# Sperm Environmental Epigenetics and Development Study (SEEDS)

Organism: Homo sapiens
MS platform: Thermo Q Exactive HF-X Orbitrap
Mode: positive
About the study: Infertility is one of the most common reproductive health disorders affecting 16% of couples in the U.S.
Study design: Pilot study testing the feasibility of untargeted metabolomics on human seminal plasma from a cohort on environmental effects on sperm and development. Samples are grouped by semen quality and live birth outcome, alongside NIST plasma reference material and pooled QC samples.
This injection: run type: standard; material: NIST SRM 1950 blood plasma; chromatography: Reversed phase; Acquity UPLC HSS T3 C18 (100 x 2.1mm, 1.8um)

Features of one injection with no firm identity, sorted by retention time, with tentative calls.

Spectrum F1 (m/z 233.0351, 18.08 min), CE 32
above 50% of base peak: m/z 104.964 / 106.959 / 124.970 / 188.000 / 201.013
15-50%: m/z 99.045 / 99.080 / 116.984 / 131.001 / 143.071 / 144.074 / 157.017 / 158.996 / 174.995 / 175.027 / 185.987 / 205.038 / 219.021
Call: Unknown. The spectrum may be mixed.

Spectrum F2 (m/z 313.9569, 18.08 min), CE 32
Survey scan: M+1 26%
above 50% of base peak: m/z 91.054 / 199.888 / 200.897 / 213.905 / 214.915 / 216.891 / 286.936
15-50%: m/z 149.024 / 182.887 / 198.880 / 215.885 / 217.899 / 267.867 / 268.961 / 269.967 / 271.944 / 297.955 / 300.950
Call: Reads as inorganic or metal-containing ion.

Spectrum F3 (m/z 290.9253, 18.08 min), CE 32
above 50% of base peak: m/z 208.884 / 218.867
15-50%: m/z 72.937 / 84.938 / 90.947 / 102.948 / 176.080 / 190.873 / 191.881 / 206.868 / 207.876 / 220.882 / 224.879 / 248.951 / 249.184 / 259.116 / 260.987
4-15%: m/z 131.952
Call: Reads as inorganic or metal-containing ion. The spectrum may be mixed.

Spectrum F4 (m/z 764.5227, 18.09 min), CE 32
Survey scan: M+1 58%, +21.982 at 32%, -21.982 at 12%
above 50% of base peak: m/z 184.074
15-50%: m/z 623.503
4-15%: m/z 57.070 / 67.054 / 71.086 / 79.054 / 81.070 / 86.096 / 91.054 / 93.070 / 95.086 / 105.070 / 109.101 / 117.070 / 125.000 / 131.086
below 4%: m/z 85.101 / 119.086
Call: Best ion formula, uncertain: C43H75NO8P+. Class: Glycerophospholipids.
Fragment ions: 57.070 C4H9+; 67.054 C5H7+; 71.086 C5H11+; 79.054 C6H7+; 81.070 C6H9+; 86.096 C5H12N+; 91.054 C7H7+; 93.070 C7H9+; 95.086 C7H11+; 105.070 C8H9+; 109.101 C8H13+; 117.070 C9H9+; 125.000 C2H6O4P+; 131.086 C10H11+; 184.074 C5H15NO4P+; 623.503 C41H67O4+

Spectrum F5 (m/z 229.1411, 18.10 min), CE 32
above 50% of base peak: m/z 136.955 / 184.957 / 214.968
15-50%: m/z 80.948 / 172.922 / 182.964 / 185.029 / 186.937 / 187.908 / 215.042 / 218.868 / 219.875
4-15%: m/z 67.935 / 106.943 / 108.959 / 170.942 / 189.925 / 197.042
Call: Reads as inorganic or metal-containing ion. The spectrum may be mixed.

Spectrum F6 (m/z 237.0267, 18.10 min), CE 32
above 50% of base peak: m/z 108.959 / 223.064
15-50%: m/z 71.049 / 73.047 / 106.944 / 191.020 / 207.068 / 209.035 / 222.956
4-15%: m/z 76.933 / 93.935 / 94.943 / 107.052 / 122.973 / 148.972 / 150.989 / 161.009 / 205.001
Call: Fragments with one fitting formula: 71.049 C4H7O+. The spectrum may be mixed.

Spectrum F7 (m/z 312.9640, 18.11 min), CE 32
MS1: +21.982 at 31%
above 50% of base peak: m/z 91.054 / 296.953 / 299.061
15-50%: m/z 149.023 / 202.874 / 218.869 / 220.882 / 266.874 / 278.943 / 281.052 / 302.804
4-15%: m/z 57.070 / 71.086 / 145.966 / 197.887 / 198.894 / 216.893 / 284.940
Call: Fragments with one fitting formula: 91.054 C7H7+, 71.086 C5H11+, 57.070 C4H9+.

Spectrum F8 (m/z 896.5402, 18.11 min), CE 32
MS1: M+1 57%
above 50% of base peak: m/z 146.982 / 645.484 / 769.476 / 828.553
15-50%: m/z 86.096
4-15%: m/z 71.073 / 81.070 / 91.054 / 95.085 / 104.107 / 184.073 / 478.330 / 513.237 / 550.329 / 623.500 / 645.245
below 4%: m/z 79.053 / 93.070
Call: Fragments with one fitting formula: 95.085 C7H11+, 86.096 C5H12N+, 81.070 C6H9+.

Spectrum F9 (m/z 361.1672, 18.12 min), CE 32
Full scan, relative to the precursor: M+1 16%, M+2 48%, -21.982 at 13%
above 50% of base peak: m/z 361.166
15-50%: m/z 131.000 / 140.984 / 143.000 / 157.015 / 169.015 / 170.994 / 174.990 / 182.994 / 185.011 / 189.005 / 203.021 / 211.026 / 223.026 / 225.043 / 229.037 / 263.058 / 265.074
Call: Reads as metal adduct ion.

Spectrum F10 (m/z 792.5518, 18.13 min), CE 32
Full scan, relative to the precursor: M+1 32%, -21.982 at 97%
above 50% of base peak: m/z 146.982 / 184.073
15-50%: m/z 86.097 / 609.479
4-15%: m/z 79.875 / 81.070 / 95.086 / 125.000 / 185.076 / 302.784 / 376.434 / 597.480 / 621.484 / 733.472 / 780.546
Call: Best ion formula, uncertain: C43H80NNaO8P+.
Fragment ions: 81.070 C6H9+; 86.097 C5H12N+; 95.086 C7H11+; 146.982 C2H5NaO4P+

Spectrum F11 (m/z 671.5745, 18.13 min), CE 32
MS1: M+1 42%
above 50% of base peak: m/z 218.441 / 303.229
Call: The ion is C45H76NaO2+. A better scan would help confirm this.

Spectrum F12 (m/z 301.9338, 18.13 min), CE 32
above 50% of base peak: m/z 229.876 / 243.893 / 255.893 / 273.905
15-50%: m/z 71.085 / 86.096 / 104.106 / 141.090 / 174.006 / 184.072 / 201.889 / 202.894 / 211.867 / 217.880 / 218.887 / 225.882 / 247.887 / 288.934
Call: Reads as inorganic or metal-containing ion. The spectrum may be mixed.

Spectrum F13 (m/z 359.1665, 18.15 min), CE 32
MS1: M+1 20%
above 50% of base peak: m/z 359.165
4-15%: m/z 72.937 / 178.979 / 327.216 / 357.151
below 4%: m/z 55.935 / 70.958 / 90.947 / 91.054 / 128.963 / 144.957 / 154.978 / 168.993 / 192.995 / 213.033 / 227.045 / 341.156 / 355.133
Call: Neutral losses: H2O to 341.156. Fragments with one fitting formula: 91.054 C7H7+.

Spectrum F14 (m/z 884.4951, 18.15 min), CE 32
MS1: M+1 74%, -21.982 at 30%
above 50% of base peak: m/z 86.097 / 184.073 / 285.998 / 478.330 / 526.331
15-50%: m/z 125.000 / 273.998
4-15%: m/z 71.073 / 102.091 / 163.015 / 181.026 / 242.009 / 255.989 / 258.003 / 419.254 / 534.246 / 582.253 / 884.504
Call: Fragments with one fitting formula: 102.091 C5H12NO+, 86.097 C5H12N+.

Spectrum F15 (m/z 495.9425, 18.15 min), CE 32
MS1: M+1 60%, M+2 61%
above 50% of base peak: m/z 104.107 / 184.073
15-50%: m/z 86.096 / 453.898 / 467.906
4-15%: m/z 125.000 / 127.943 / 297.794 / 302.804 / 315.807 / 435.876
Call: Reads as inorganic or metal-containing ion.

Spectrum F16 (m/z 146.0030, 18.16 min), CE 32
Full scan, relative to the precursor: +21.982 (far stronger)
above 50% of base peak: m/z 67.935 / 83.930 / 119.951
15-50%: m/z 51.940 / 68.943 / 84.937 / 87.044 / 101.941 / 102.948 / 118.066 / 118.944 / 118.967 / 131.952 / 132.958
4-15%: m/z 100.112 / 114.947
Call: Reads as inorganic or metal-containing ion.

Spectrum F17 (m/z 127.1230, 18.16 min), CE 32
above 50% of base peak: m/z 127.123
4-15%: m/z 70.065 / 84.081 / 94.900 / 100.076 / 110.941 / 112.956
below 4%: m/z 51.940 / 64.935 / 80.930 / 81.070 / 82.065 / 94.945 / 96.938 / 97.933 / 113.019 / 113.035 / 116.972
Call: The ion is C7H15N2+. This ion alone may not settle the call. The spectrum may be mixed.

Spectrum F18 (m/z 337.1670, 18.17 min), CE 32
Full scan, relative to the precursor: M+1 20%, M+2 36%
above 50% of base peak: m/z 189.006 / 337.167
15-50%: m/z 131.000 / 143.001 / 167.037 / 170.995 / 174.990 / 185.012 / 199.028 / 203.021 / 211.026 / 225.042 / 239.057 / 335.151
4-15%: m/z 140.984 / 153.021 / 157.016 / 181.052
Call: Reads as metal adduct ion.

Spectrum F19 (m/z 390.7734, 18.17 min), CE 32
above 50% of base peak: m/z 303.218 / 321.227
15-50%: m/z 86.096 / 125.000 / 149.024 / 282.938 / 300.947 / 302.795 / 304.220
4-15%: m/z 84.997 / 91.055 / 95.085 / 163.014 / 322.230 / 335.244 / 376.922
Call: Fragments with one fitting formula: 95.085 C7H11+, 91.055 C7H7+, 86.096 C5H12N+.

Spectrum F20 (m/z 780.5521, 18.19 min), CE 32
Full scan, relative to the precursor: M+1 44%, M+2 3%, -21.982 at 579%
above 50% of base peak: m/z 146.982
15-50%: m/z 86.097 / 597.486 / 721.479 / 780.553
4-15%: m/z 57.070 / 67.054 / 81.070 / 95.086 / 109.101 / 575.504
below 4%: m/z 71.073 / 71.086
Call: C42H80NNaO8P+; most likely C42H80NO8P as [M+Na]+. No structure assigned. Class: Glycerophospholipids.
Fragment ions: 57.070 C4H9+; 67.054 C5H7+; 81.070 C6H9+; 86.097 C5H12N+; 95.086 C7H11+; 109.101 C8H13+; 146.982 C2H5NaO4P+; 575.504 C37H67O4+; 721.479 C39H71NaO8P+ (C3H9N lost); 780.553 C42H80NNaO8P+ (precursor)

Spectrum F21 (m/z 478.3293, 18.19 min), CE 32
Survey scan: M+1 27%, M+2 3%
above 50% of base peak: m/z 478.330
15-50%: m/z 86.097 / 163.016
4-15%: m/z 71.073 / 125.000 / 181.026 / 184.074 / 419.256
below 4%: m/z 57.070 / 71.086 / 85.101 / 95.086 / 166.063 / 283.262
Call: Probably LPC 16:0, C24H50NO7P, as [M+H-H2O]+.
Fragment ions: 57.070 C4H9+; 71.086 C5H11+; 85.101 C6H13+; 86.097 C5H12N+; 95.086 C7H11+; 125.000 C2H6O4P+; 163.016 C5H8O4P+; 181.026 C5H10O5P+; 184.074 C5H15NO4P+; 419.256 C21H40O6P+ (C3H9N lost); 478.330 C24H49NO6P+ (precursor)

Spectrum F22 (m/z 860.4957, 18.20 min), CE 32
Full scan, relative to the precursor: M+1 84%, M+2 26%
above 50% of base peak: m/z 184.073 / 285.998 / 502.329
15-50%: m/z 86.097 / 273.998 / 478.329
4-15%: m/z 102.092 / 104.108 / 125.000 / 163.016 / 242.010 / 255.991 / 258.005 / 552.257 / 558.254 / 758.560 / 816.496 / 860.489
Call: Fragments with one fitting formula: 102.092 C5H12NO+, 86.097 C5H12N+.

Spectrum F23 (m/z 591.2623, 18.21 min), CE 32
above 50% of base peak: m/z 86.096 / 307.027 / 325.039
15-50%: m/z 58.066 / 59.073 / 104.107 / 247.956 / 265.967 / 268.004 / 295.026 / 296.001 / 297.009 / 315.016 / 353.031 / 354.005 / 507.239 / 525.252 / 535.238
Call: Fragments with one fitting formula: 104.107 C5H14NO+, 86.096 C5H12N+, 58.066 C3H8N+.

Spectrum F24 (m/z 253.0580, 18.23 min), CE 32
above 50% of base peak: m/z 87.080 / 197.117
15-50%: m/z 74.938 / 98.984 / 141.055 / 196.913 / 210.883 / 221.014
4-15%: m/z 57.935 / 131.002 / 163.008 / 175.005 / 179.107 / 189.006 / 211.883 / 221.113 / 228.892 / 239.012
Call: Fragments with one fitting formula: 141.055 C7H9O3+, 87.080 C5H11O+. The spectrum may be mixed.

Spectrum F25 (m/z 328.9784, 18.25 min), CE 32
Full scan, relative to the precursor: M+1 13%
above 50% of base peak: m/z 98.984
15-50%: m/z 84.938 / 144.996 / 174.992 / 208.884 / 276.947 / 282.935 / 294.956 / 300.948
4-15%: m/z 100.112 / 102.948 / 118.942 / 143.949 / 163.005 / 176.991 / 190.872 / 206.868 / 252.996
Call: Reads as inorganic or metal-containing ion.
